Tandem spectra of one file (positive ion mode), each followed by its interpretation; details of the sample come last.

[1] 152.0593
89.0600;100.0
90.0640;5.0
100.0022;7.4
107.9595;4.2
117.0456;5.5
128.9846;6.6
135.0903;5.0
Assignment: Low-mass fragments fit 89.0600 C4H9O2+. Often a marker: 89.0600 (polyethylene glycol unit); isomers are possible. No formula scored well. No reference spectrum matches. Retention time: 0.5 min.

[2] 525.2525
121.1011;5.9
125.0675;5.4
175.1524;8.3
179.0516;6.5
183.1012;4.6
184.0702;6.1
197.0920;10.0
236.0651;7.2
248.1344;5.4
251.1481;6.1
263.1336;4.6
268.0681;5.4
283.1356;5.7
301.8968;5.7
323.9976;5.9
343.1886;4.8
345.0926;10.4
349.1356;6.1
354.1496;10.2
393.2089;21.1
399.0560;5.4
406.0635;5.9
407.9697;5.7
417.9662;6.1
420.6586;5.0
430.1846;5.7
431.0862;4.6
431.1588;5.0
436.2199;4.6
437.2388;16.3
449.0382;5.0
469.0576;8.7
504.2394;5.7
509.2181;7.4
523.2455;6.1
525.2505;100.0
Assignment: Precursor loses C5H8O4 to 393.2089. Low-mass fragments fit 121.1011 C9H13+. No formula scored well. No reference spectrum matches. Retention time: 2.5 min.

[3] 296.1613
95.0845;4.3 [C7H11+]
104.0608;3.4
109.0628;5.8
112.9896;3.8
115.0519;3.8
123.0912;16.3 [C7H11N2+ loss of C7H11NO4]
124.0733;4.3
134.0634;4.6
135.0251;5.5
137.0370;20.2
151.0875;8.1
159.1173;3.3 [C12H15+ loss of C2H7N3O4]
167.0152;4.5
171.0094;5.3
173.1186;6.0
179.0812;68.8 [C9H11N2O2+ loss of C5H11NO2]
180.0862;6.9
184.0623;8.4 [C11H8N2O+•]
185.0251;9.4
195.0948;3.4
197.0927;9.8 [C9H13N2O3+ loss of C5H9NO]
199.0458;4.3
208.1108;4.6
209.0600;3.1
214.1706;6.3
225.0561;3.9
231.2121;3.4
235.8914;4.3
245.1521;5.8
250.1546;38.1 [C13H20N3O2+ loss of CH2O2]
251.1249;4.1
251.1658;7.0
269.2931;3.8
277.2154;6.5
279.2354;4.1
296.1607;100.0 [C14H22N3O4+ (precursor)]
Assignment: Best ion formula, uncertain: C14H22N3O4+. Retention time: 3.8 min.

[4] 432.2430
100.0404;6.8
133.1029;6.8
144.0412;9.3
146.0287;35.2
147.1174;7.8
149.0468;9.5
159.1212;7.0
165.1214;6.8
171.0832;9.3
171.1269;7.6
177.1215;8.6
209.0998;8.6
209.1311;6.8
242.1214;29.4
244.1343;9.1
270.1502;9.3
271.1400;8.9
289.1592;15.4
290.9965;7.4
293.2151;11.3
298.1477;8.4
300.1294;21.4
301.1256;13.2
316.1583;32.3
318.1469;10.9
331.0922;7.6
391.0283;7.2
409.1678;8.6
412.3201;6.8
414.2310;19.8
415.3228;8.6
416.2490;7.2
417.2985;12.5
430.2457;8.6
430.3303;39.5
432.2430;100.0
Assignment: Precursor loses H2O to 414.2310. Low-mass fragments fit 147.1174 C11H15+. No formula scored well. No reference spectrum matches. Retention time: 4.0 min.

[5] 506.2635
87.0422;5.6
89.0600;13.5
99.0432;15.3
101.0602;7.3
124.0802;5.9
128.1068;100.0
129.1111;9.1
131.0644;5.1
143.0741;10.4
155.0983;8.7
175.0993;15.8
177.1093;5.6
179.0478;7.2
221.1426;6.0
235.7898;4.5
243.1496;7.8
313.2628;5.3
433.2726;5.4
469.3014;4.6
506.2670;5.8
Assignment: Low-mass fragments fit 101.0602 C5H9O2+, 89.0600 C4H9O2+. No formula scored well. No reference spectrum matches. Retention time: 4.2 min.

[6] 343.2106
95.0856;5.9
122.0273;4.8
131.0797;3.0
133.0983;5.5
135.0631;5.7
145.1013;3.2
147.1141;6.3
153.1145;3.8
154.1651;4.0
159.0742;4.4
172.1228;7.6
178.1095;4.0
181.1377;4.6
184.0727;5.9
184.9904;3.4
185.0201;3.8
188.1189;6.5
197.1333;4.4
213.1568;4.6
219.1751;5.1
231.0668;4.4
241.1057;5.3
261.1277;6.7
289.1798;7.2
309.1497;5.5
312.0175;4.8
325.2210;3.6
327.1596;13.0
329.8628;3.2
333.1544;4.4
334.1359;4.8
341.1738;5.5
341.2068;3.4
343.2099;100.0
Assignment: Precursor loses 3 H2O to 289.1798. Low-mass fragments fit 145.1013 C11H13+, 95.0856 C7H11+. No formula scored well. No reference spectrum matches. Retention time: 4.2 min.

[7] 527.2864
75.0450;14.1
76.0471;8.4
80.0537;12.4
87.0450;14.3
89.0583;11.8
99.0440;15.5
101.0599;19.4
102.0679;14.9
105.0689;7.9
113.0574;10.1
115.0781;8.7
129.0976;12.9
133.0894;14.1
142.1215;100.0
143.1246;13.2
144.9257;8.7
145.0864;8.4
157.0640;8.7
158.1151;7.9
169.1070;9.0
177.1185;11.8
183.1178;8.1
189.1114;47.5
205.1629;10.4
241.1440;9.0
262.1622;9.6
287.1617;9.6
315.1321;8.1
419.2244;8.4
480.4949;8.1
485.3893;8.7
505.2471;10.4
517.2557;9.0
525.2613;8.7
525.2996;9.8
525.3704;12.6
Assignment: Low-mass fragments fit 145.0864 C7H13O3+, 105.0689 C8H9+, 101.0599 C5H9O2+, 99.0440 C5H7O2+. No formula scored well. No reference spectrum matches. Retention time: 4.5 min.

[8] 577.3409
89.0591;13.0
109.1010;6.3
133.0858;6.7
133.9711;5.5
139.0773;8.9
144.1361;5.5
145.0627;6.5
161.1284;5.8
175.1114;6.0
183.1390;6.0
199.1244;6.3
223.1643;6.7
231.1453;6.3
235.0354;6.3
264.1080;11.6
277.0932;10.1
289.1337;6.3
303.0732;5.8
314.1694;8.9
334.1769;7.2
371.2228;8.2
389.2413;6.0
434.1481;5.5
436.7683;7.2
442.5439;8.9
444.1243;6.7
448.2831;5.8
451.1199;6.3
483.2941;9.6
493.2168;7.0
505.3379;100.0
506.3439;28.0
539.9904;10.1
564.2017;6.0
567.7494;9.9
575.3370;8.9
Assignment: Low-mass fragments fit 109.1010 C8H13+, 89.0591 C4H9O2+. No formula scored well. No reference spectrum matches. Retention time: 4.7 min.

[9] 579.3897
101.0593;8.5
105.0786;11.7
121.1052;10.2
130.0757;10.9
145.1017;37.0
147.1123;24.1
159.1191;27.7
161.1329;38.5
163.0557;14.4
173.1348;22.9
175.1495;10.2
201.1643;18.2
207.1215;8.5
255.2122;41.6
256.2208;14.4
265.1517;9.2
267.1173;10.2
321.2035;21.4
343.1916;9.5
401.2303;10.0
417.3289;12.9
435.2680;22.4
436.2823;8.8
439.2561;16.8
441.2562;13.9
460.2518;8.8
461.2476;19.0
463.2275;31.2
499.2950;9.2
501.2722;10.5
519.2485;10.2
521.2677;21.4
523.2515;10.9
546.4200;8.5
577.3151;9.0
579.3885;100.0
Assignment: Best ion formula, uncertain: C33H55O8+. A better scan would help confirm this. Retention time: 5.5 min.

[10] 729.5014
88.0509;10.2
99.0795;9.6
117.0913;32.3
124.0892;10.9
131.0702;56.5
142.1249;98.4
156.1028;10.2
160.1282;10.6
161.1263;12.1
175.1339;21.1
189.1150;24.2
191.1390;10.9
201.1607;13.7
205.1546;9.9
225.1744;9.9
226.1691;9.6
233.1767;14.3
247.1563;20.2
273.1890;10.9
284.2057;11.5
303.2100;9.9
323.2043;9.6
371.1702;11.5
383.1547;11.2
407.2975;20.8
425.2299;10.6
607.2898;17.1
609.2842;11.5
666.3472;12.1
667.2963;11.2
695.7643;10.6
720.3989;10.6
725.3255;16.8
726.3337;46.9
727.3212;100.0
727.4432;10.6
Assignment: Low-mass fragments fit 117.0913 C6H13O2+. No formula scored well. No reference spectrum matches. Retention time: 5.5 min.

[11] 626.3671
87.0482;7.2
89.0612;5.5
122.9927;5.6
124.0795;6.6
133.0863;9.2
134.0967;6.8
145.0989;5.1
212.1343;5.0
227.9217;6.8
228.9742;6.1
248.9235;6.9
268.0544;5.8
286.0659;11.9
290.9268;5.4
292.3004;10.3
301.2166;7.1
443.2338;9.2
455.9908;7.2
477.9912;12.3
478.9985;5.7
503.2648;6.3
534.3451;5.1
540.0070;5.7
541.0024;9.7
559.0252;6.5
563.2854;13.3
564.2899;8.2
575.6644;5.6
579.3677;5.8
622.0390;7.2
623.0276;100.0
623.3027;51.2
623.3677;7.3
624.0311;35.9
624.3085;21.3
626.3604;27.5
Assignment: Low-mass fragments fit 134.0967 C9H12N+. No formula scored well. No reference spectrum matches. Retention time: 6.0 min.

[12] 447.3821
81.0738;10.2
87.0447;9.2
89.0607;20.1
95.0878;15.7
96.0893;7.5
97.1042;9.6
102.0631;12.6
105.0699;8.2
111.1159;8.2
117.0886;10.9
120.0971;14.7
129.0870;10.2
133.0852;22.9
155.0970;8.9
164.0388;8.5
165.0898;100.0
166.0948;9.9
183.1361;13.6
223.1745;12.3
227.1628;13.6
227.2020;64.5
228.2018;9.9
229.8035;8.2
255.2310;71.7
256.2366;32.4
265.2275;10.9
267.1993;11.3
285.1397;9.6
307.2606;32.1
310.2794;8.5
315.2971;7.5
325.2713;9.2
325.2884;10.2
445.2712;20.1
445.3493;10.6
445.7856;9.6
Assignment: Best ion formula, uncertain: C29H51O3+. Retention time: 6.8 min.

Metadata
Organism or sample type: Homo sapiens
Acquired on: maXis impact HD
Method: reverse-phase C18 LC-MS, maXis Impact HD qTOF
Material: stool (fecal swab)
Extract: 90% ethanol-water
Project: American Gut Phase 1 - Metabolomics
